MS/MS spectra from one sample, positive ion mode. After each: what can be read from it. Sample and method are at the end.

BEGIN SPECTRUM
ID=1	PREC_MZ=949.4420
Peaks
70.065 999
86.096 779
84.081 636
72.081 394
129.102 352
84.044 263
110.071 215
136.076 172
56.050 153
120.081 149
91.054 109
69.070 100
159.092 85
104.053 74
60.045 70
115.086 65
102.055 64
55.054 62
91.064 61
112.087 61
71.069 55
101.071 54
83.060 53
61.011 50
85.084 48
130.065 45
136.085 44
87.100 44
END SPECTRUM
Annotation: Fragments with one fitting formula: 159.092 C10H11N2+, 136.076 C8H10NO+, 129.102 C6H13N2O+, 120.081 C8H10N+, 115.086 C5H11N2O+, 112.087 C5H10N3+, 110.071 C5H8N3+, 102.055 C4H8NO2+, 101.071 C4H9N2O+, 91.054 C7H7+, 86.096 C5H12N+, 84.081 C5H10N+, 84.044 C4H6NO+, 83.060 C4H7N2+, 72.081 C4H10N+, 70.065 C4H8N+, 69.070 C5H9+, 60.045 C2H6NO+, 56.050 C3H6N+, 55.054 C4H7+. Observed at 336 s.

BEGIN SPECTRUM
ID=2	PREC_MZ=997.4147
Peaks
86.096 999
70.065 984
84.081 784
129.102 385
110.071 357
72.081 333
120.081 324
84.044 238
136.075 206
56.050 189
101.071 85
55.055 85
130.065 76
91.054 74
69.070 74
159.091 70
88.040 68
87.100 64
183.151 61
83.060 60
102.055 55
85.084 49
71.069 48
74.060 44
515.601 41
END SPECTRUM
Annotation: Fragments with one fitting formula: 159.091 C10H11N2+, 136.075 C8H10NO+, 130.065 C9H8N+, 129.102 C6H13N2O+, 120.081 C8H10N+, 110.071 C5H8N3+, 102.055 C4H8NO2+, 101.071 C4H9N2O+, 91.054 C7H7+, 88.040 C3H6NO2+, 86.096 C5H12N+, 84.081 C5H10N+, 84.044 C4H6NO+, 83.060 C4H7N2+, 72.081 C4H10N+, 70.065 C4H8N+, 69.070 C5H9+, 56.050 C3H6N+, 55.055 C4H7+. Observed at 339 s.

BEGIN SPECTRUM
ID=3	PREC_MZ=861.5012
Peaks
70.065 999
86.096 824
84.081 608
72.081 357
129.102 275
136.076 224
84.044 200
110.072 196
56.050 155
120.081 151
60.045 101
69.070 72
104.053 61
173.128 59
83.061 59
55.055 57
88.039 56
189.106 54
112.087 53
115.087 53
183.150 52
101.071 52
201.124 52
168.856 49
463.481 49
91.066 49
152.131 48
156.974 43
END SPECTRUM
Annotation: Fragments with one fitting formula: 173.128 C8H17N2O2+, 136.076 C8H10NO+, 129.102 C6H13N2O+, 120.081 C8H10N+, 115.087 C5H11N2O+, 101.071 C4H9N2O+, 88.039 C3H6NO2+, 86.096 C5H12N+, 84.081 C5H10N+, 84.044 C4H6NO+, 83.061 C4H7N2+, 72.081 C4H10N+, 70.065 C4H8N+, 69.070 C5H9+, 60.045 C2H6NO+, 56.050 C3H6N+, 55.055 C4H7+. Observed at 340 s.

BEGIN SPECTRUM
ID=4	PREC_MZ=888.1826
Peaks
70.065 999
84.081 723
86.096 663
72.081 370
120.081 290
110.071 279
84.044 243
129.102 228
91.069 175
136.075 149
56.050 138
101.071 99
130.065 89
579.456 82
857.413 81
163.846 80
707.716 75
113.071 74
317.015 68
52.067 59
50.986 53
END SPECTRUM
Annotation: Fragments with one fitting formula: 136.075 C8H10NO+, 130.065 C9H8N+, 129.102 C6H13N2O+, 120.081 C8H10N+, 113.071 C5H9N2O+, 110.071 C5H8N3+, 101.071 C4H9N2O+, 86.096 C5H12N+, 84.081 C5H10N+, 84.044 C4H6NO+, 72.081 C4H10N+, 70.065 C4H8N+, 56.050 C3H6N+. Observed at 341 s.

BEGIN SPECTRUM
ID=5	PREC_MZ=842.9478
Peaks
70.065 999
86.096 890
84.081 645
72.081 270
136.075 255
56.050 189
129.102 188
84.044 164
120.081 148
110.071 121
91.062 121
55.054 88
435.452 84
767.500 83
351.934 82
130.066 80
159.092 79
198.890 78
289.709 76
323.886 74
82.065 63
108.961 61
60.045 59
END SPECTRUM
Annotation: Fragments with one fitting formula: 159.092 C10H11N2+, 136.075 C8H10NO+, 129.102 C6H13N2O+, 120.081 C8H10N+, 110.071 C5H8N3+, 86.096 C5H12N+, 84.081 C5H10N+, 84.044 C4H6NO+, 82.065 C5H8N+, 72.081 C4H10N+, 70.065 C4H8N+, 60.045 C2H6NO+, 56.050 C3H6N+, 55.054 C4H7+. Observed at 344 s.

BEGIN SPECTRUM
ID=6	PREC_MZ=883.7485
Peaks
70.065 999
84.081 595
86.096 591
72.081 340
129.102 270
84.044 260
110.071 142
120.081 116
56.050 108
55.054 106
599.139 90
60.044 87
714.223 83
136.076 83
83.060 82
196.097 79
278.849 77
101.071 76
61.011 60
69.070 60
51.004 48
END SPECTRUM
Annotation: Fragments with one fitting formula: 136.076 C8H10NO+, 129.102 C6H13N2O+, 120.081 C8H10N+, 110.071 C5H8N3+, 101.071 C4H9N2O+, 86.096 C5H12N+, 84.081 C5H10N+, 84.044 C4H6NO+, 83.060 C4H7N2+, 72.081 C4H10N+, 70.065 C4H8N+, 69.070 C5H9+, 60.044 C2H6NO+, 56.050 C3H6N+, 55.054 C4H7+. Observed at 344 s.

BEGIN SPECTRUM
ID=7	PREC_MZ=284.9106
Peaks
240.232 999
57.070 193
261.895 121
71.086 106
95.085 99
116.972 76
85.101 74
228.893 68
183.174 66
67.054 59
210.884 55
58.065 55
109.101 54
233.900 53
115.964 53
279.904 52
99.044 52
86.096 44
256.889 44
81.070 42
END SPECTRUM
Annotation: Fragments with one fitting formula: 71.086 C5H11+, 67.054 C5H7+, 58.065 C3H8N+, 57.070 C4H9+. Observed at 360 s.

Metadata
Source: Mus musculus
Mass spectrometer: Q Exactive
Study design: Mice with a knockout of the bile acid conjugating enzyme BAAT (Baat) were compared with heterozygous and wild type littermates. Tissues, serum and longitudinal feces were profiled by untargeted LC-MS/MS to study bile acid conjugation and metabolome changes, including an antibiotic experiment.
Run details: material: kidney; genotype: Baat knockout; extract: 70% methanol
Data set: BAAT knockout mouse metabolome
MassIVE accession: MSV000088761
